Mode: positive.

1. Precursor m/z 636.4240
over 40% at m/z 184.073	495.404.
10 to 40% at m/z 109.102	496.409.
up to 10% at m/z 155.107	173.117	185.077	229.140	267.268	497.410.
The ion is C32H63NO9P+. RT 8.6 min.

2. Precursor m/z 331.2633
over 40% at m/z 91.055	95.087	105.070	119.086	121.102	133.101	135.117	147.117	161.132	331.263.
C22H35O2+; most likely C22H34O2 as [M+H]+. No structure assigned. Likely class: Fatty Acyls. RT 8.6 min.
Peak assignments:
- 91.055 = C7H7+
- 105.070 = C8H9+
- 119.086 = C9H11+
- 121.102 = C9H13+
- 133.101 = C10H13+ (loss of C12H22O2)
- 135.117 = C10H15+ (loss of C12H20O2)
- 147.117 = C11H15+ (loss of C11H20O2)
- 331.263 = C22H35O2+ (precursor)

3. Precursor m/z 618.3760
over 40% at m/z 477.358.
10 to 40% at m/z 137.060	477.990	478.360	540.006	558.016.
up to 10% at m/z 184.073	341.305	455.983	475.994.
Neutral losses: C2H8NO4P to 477.358. Low-mass fragments fit 137.060 C8H9O2+. RT 8.7 min.

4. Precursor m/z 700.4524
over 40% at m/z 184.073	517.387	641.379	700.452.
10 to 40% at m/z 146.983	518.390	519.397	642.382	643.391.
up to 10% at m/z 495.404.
C35H68NNaO9P+; most likely C35H68NO9P as [M+Na]+. No structure assigned. Likely class: Glycerophospholipids. RT 8.7 min.
Peak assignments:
- 146.983 = C2H5NaO4P+
- 495.404 = C28H56NaO5+
- 517.387 = C30H54NaO5+ (loss of C5H14NO4P)
- 641.379 = C32H59NaO9P+ (loss of C3H9N)
- 700.452 = C35H68NNaO9P+ (precursor)

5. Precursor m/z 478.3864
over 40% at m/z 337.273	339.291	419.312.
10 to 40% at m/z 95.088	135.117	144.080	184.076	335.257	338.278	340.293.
Likely the lipid CAR 20:0 (C27H53NO4, [M+Na]+). This ion alone may not settle the call. RT 8.7 min.
Peak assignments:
- 135.117 = C10H15+
- 335.257 = C19H36NaO3+ (loss of C8H17NO)
- 337.273 = C19H38NaO3+ (loss of C8H15NO)
- 339.291 = C21H39O3+ (loss of C6H14NNaO)

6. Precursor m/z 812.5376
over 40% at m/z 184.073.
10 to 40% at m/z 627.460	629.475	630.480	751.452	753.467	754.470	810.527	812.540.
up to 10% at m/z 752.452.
Tentative composition C42H80NNaO10P+. Likely class: Glycerophospholipids. RT 8.8 min.

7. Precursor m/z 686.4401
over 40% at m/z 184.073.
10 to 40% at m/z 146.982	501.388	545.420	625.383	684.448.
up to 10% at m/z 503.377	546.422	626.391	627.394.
Tentative composition C36H65NO9P+. Likely class: Glycerophospholipids. RT 8.8 min.

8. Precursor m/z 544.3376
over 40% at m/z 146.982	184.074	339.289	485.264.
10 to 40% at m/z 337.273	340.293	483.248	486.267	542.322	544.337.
C26H52NNaO7P+; most likely C26H52NO7P as [M+Na]+. No structure assigned. Likely class: Glycerophospholipids. RT 8.9 min.
Peak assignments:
- 146.982 = C2H5NaO4P+
- 337.273 = C19H38NaO3+
- 339.289 = C19H40NaO3+
- 485.264 = C23H43NaO7P+ (loss of C3H9N)
- 544.337 = C26H52NNaO7P+ (precursor)

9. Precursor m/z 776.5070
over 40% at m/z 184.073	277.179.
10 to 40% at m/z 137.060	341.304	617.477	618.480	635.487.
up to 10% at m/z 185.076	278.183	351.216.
Tentative composition C40H75NO11P+. Likely class: Glycerophospholipids. RT 8.9 min.
Peak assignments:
- 137.060 = C8H9O2+
- 618.480 = C38H67O4P+•

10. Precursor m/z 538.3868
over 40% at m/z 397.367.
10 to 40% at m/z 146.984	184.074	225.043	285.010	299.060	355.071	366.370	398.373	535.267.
The ion is C27H57NO7P+. RT 8.9 min.

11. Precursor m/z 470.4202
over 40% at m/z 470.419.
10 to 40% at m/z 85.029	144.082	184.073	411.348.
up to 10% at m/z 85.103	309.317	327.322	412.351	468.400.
Neutral losses: C3H9N to 411.348. Low-mass fragments fit 144.082 C10H10N+. RT 8.9 min.

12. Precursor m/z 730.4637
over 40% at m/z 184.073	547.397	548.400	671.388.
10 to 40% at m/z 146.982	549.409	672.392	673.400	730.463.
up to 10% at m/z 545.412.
Tentatively the lipid PC 28:1;O2 (C36H70NO10P, [M+Na]+). RT 9.0 min.
Peak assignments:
- 146.982 = C2H5NaO4P+
- 545.412 = C32H59NaO3P+ (loss of C4H11NO7)
- 547.397 = C31H56NaO6+ (loss of C5H14NO4P)
- 549.409 = C33H58O4P+ (loss of C3H12NNaO6)
- 730.463 = C36H70NNaO10P+ (precursor)

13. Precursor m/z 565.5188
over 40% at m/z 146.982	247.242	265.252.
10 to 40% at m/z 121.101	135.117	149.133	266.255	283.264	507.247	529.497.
The ion is C36H69O4+. RT 9.0 min.

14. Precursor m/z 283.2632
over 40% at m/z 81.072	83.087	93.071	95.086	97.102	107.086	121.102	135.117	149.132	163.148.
C18H35O2+; most likely C18H34O2 as [M+H]+. No structure assigned. RT 9.0 min.
Peak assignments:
- 93.071 = C7H9+ (loss of C11H26O2)
- 95.086 = C7H11+ (loss of C11H24O2)
- 97.102 = C7H13+ (loss of C11H22O2)
- 107.086 = C8H11+ (loss of C10H24O2)
- 121.102 = C9H13+ (loss of C9H22O2)
- 135.117 = C10H15+ (loss of C8H20O2)
- 149.132 = C11H17+ (loss of C7H18O2)

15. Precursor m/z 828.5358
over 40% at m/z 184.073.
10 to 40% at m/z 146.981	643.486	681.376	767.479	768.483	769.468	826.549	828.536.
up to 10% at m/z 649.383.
Tentative composition C44H79NO11P+. A better scan would help confirm this. RT 9.1 min.
Peak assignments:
- 643.486 = C40H68O4P+ (loss of C4H11NO7)
- 769.468 = C41H70O11P+ (loss of C3H9N)
- 828.536 = C44H79NO11P+ (precursor)
Structure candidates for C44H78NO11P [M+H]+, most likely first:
- CCCCCC=CCC1C(=CC2OC2CCCC(=O)OC(COC(=O)CCCCCCCCCCCCCCC)COP(=O)([O-])OCC[N+](C)(C)C)C(=O)CC1O 27%
- CCCCCCC=CCCCCCCCC(=O)OCC(COP(=O)([O-])OCC[N+](C)(C)C)OC(=O)CCCC=CCC1C(O)CC(=O)C1C=CC(O)CCCCC 3%
- other 70%

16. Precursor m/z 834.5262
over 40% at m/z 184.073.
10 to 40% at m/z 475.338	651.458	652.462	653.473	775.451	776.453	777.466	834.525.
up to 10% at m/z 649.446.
Tentative composition C44H78NNaO10P+. Likely class: Glycerophospholipids. RT 9.1 min.
Peak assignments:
- 653.473 = C41H66O4P+ (loss of C3H12NNaO6)

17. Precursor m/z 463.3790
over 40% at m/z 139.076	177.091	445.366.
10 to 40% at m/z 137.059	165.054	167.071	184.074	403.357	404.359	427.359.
Tentative composition C29H51O4+. This spectrum alone may not be enough to confirm it. RT 9.2 min.
Peak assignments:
- 139.076 = C8H11O2+
- 165.054 = C9H9O3+
- 167.071 = C9H11O3+
- 177.091 = C11H13O2+
- 403.357 = C27H47O2+ (loss of C2H4O2)
- 427.359 = C29H47O2+ (loss of 2 H2O)

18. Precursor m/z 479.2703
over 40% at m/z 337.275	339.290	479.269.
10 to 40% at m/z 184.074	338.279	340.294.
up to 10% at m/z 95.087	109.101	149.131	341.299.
Low-mass fragments fit 109.101 C8H13+. RT 9.3 min.

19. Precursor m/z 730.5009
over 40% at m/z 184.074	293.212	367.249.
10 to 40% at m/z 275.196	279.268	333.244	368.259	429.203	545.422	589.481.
Tentative composition C39H73NO9P+. Likely class: Glycerophospholipids. RT 9.4 min.
Peak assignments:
- 279.268 = C19H35O+
- 293.212 = C18H29O3+
- 333.244 = C21H33O3+
- 367.249 = C21H35O5+
- 368.259 = C24H34NO2+
- 545.422 = C34H57O5+ (loss of C5H16NO4P)

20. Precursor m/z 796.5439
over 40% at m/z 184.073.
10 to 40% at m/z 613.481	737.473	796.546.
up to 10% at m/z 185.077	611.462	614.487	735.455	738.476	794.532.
Tentative composition C42H80NNaO9P+. RT 9.4 min.
Peak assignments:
- 611.462 = C39H64O3P+ (loss of C3H16NNaO6)
- 796.546 = C42H80NNaO9P+ (precursor)

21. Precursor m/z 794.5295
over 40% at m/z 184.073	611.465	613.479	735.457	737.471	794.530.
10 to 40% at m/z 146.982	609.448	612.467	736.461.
Tentative composition C42H78NNaO9P+. A better scan would help confirm this. RT 9.5 min.

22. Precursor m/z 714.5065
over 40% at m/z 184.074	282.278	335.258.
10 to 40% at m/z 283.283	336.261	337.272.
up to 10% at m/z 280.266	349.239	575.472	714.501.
The ion is C39H73NO8P+. RT 9.5 min.

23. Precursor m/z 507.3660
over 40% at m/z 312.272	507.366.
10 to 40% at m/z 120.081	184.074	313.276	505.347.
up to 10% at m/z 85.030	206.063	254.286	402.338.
Low-mass fragments fit 120.081 C8H10N+. RT 9.6 min.

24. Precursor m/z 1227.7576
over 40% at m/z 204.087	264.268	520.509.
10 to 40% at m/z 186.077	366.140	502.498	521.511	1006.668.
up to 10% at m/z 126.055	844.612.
The ion is C60H111N2O23+. RT 9.6 min.

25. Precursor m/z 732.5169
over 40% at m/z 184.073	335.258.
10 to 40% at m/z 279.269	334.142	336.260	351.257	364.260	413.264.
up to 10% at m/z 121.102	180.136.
C39H75NO9P+; most likely C39H74NO9P as [M+H]+. No structure assigned. RT 9.7 min.

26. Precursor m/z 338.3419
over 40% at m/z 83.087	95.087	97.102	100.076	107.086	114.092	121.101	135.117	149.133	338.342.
C22H44NO+; most likely C22H43NO as [M+H]+. No structure assigned. Likely class: Fatty Acyls. RT 9.7 min.
Peak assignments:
- 95.087 = C7H11+
- 97.102 = C7H13+
- 100.076 = C5H10NO+
- 107.086 = C8H11+
- 114.092 = C6H12NO+
- 121.101 = C9H13+
- 135.117 = C10H15+
- 149.133 = C11H17+ (loss of C11H27NO)
- 338.342 = C22H44NO+ (precursor)

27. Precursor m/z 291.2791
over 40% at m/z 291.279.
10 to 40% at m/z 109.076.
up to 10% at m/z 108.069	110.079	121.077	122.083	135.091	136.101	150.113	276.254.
The ion is C19H35N2+. A better scan would help confirm this. RT 9.8 min.
Peak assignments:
- 108.069 = C6H8N2+•
- 109.076 = C6H9N2+ (loss of C13H26)
- 121.077 = C7H9N2+ (loss of C12H26)
- 122.083 = C7H10N2+•
- 291.279 = C19H35N2+ (precursor)

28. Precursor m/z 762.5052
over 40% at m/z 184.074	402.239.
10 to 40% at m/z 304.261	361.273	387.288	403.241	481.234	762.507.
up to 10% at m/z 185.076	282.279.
Tentative composition C43H73NO8P+. A better scan would help confirm this. RT 9.8 min.

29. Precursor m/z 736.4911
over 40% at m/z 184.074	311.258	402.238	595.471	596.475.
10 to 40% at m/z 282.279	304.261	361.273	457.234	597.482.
Tentative composition C41H71NO8P+. RT 9.9 min.

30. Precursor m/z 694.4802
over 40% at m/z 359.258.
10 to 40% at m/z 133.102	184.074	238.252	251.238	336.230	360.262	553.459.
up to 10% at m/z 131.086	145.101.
The ion is C39H69NO7P+. RT 10.0 min.

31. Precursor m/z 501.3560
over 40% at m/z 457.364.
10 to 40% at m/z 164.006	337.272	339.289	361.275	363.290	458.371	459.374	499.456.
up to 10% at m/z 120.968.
Unknown. RT 10.0 min.

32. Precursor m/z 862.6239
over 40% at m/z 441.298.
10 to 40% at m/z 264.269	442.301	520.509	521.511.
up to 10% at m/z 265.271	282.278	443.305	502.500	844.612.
The ion is C46H88NO13+. RT 10.1 min.

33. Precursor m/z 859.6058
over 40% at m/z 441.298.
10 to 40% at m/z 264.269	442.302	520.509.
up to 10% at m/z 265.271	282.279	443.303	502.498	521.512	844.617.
Tentative composition C52H84NaO8+. This ion alone may not settle the call. RT 10.1 min.
Peak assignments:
- 441.298 = C26H42NaO4+

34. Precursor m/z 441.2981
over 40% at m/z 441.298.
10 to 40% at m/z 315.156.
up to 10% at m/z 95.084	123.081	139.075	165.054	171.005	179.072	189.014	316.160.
The ion is C26H42NaO4+. A better scan would help confirm this. RT 10.1 min.

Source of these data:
Source given for the study: food metagenome
MS platform: maXis
Study design: Food and beverage samples (tea, coffee, tomato, meat, milk and yogurt) were profiled by untargeted LC-MS/MS as part of a FoodOmics class project. The design is mainly a survey of food types, with some time-course tomato samples.
Material: beef
Method: C18 reversed-phase UHPLC, maXis Impact, positive mode
Extract: ethanol
Dataset: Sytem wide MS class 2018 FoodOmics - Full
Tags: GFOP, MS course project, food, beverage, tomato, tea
